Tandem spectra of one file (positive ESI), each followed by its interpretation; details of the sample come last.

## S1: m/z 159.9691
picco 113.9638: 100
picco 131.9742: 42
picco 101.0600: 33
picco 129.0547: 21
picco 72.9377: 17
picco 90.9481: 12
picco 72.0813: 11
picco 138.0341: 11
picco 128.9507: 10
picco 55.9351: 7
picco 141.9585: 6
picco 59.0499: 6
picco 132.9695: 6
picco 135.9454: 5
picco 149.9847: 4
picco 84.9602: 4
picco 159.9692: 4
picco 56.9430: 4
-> Likely inorganic or metal-containing ion. Confidence 0.80. RT = 2.8 min

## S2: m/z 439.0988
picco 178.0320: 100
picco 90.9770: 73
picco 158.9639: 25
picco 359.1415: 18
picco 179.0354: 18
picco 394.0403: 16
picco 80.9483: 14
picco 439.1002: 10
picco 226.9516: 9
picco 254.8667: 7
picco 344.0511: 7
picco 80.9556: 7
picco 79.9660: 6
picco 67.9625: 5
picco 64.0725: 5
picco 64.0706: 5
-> C19H23N2O6S2+; most likely C19H22N2O6S2 as [M+H]+. No structure assigned. RT = 2.8 min

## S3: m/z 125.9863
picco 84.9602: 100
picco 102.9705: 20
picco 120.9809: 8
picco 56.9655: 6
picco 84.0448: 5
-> Reads as calcium adduct ion (CaC3H4NO2+). Confidence 0.65. RT = 2.8 min

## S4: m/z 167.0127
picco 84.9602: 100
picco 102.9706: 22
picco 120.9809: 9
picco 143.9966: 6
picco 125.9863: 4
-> Likely inorganic or metal-containing ion. Confidence 0.80. RT = 2.8 min

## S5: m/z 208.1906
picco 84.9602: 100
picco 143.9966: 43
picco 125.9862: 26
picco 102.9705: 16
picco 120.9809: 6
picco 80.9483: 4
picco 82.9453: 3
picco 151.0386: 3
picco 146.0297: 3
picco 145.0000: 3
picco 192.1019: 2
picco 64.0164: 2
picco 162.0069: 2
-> Ion formula probably C10H26NO3+. This ion alone may not settle the call. Much of the strong signal is not assigned to this ion. RT = 2.8 min

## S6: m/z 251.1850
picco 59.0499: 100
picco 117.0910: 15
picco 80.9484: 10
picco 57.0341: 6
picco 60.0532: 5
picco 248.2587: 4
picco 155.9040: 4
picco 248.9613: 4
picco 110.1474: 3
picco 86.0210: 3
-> Tentatively Tetrapropylene glycol, CC(O)COC(C)COC(C)COC(C)CO (C12H26O5, [M+H]+). Class: Organooxygen compounds. Confidence 0.51. RT = 2.7 min.
Candidates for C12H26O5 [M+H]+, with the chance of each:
  Tetrapropylene glycol, CC(O)COC(C)COC(C)COC(C)CO: 0.51
  CC(O)COC(C)COCC(C)OCC(C)O: 0.05
  1-[2-[2-(2-hydroxypropoxy)propoxy]propoxy]propan-2-ol, CC(O)COCC(C)OCC(C)OCC(C)O: 0.05
  CC(O)COCC(C)OC(C)COCC(C)O: 0.05
  other: 0.34
Peaks:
  m/z 57.0341 C3H5O+
  m/z 59.0499 C3H7O+
  m/z 117.0910 C6H13O2+

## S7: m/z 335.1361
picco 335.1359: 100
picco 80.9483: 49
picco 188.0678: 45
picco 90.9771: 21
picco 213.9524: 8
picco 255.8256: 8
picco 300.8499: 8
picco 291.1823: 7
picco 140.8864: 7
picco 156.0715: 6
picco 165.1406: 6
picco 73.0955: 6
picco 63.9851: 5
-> Composition C18H20N2NaO3+; not identified further. This scan alone may not settle the call. RT = 2.8 min

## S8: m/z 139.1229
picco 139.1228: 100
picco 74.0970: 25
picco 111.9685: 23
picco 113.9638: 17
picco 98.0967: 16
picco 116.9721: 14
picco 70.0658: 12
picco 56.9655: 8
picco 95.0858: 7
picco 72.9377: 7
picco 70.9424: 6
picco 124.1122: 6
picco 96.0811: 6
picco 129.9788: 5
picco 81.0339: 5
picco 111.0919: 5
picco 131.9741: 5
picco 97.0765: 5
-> Ion formula probably C8H15N2+. This spectrum alone may not be enough to confirm it. RT = 2.8 min

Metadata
Organism or sample type: Homo sapiens
Instrument: Q Exactive
Study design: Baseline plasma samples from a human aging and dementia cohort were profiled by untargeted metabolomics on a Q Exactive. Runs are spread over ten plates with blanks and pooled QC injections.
Material: blood plasma
Data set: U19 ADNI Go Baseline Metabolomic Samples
